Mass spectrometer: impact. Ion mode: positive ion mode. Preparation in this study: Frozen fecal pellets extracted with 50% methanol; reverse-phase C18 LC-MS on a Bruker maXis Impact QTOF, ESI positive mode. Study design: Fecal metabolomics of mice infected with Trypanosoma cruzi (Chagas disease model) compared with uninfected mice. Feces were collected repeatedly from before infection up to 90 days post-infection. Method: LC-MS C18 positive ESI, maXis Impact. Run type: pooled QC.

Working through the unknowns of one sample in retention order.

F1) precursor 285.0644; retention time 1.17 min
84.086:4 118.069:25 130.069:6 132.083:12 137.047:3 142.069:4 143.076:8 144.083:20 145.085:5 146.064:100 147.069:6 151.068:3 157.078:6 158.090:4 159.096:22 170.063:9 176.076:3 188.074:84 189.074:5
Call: Tentative composition C11H14N2O5P+. Much of the strong signal is not assigned to this ion.

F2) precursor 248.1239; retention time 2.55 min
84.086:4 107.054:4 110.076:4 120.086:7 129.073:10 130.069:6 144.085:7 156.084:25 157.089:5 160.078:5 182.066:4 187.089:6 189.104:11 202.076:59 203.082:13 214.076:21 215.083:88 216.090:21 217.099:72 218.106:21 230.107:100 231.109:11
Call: Likely metal adduct ion.

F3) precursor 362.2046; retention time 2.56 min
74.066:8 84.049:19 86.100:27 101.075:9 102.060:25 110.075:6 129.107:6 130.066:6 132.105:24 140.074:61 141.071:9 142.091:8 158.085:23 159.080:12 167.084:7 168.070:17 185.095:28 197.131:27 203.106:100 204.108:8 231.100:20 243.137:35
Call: No confident match or formula.

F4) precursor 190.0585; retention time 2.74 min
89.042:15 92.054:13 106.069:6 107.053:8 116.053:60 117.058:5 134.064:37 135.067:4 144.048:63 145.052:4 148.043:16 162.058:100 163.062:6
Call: Reads as aluminium adduct ion (AlC10H11O2+).

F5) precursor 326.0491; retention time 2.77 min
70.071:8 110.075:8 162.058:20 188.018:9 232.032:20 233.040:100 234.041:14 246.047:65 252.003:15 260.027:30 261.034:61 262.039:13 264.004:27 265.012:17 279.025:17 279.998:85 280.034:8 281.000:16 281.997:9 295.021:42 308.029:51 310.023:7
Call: Tentative formulas, best first: C17H10ClFN3O+, score 0.11.

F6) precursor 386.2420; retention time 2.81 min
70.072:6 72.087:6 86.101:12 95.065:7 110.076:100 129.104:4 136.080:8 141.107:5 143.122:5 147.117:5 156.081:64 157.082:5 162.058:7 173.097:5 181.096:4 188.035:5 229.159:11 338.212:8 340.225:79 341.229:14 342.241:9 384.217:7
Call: Tentative composition C17H32N5O5+. Another ion of the same compound would help confirm this.

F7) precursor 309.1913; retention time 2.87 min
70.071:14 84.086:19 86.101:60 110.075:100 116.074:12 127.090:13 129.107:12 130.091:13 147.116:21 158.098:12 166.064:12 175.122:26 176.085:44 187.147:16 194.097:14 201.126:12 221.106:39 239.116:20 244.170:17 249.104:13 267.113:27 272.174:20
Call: Tentative composition C15H25N4O3+. A better scan would help confirm this. Much of the strong signal is not assigned to this ion.

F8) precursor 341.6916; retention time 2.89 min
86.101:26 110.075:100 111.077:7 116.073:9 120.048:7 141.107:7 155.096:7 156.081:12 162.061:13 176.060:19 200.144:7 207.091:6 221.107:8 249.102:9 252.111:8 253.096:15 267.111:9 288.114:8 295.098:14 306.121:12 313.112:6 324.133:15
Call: No annotation.

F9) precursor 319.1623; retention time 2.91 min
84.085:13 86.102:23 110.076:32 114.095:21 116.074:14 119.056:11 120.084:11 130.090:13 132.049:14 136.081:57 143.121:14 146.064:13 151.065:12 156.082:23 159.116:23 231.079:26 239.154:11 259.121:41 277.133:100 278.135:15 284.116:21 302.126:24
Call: Tentative composition C12H23N4O6+. This spectrum alone may not be enough to confirm it. Much of the strong signal is not assigned to this ion.

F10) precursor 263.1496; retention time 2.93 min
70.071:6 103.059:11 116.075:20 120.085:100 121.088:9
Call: Tentative composition C12H23O6+. This spectrum alone may not be enough to confirm it. Much of the strong signal is not assigned to this ion.

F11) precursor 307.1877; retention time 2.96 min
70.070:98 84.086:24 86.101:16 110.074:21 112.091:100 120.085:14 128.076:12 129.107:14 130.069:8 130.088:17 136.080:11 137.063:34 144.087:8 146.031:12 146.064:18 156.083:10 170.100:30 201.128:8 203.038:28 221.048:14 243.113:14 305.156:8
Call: No confident match or formula.

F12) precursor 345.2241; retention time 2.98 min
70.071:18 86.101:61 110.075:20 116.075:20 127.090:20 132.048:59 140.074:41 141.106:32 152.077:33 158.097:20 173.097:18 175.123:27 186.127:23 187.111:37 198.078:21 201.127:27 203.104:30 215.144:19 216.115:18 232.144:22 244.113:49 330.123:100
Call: Not annotated.

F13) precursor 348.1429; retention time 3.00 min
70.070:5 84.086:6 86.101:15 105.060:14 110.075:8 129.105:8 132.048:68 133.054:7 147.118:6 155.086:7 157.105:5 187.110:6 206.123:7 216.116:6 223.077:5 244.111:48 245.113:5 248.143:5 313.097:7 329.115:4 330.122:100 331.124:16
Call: Unknown.

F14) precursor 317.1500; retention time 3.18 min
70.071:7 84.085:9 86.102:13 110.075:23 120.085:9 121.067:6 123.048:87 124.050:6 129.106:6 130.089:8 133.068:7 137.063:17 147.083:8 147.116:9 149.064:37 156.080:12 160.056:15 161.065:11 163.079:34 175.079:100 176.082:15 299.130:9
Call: Tentative composition C15H22N2NaO4+. Another ion of the same compound would help confirm this. Much of the strong signal is not assigned to this ion.

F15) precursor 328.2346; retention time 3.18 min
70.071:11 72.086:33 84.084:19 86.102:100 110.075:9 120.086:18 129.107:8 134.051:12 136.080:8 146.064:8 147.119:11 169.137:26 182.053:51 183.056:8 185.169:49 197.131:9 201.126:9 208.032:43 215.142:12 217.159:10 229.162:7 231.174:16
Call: Tentative composition C14H34NO7+. This spectrum alone may not be enough to confirm it. Much of the strong signal is not assigned to this ion.

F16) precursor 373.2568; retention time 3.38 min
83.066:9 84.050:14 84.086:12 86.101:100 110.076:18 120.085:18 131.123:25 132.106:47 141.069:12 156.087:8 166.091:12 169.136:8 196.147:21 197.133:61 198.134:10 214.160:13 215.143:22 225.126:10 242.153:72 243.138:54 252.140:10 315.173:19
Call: Not annotated.

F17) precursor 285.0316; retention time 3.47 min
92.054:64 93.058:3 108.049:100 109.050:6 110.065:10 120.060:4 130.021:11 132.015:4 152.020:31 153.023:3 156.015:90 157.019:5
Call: Tentative formulas, best first: C7H14N2O6PS+, score 0.14.

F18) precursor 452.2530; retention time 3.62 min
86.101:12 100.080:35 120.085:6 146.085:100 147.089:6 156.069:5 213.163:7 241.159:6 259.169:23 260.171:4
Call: Tentative composition C20H38NO10+. This spectrum alone may not be enough to confirm it. Much of the strong signal is not assigned to this ion.

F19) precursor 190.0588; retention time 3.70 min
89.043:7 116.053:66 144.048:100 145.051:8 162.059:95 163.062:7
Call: Reads as aluminium adduct ion (AlC10H11O2+).

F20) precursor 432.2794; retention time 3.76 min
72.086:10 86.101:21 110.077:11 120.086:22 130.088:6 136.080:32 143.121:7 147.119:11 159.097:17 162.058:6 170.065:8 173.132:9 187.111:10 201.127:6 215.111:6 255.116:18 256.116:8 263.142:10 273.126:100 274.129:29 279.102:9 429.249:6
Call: Unknown.

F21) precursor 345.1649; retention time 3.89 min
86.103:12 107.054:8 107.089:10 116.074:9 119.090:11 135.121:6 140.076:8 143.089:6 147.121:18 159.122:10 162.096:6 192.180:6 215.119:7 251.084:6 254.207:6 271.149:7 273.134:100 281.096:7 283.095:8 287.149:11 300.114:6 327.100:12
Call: Tentative formulas, best first: C19H25N2O2S+, score 0.14.

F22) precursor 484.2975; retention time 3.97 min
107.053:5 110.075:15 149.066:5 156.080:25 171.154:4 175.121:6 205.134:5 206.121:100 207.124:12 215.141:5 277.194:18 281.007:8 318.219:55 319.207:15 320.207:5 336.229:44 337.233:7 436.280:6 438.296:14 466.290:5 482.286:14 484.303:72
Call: No annotation.
